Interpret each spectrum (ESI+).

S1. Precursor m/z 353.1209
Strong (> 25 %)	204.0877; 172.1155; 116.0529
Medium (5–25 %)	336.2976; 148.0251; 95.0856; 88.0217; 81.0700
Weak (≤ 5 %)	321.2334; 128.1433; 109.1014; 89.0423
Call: By mass alone: 95.0856 C7H11+, 81.0700 C6H9+. No formula scored well. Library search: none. Retention time: 660 s.

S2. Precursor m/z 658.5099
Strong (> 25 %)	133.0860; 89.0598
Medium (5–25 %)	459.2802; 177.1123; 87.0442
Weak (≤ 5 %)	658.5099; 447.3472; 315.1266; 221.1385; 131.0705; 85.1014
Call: By mass alone: 133.0860 C6H13O3+, 89.0598 C4H9O2+, 87.0442 C4H7O2+. No formula scored well. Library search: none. Retention time: 658 s.

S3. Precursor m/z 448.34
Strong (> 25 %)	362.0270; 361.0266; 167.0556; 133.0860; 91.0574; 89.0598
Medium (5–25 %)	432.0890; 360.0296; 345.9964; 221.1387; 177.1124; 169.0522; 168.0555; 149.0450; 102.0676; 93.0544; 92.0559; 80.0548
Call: By mass alone: 168.0555 C10H6N3+, 133.0860 C6H13O3+, 93.0544 C3H9O3+, 89.0598 C4H9O2+. No formula scored well. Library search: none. Retention time: 654 s.

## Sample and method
Source given for the study: environmental samples
Instrument: Q Exactive
Setting: coral reef
Extract: PPL solid phase extraction
Material: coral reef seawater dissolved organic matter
Title: Coral Reef DOM - HRAMP
Keywords: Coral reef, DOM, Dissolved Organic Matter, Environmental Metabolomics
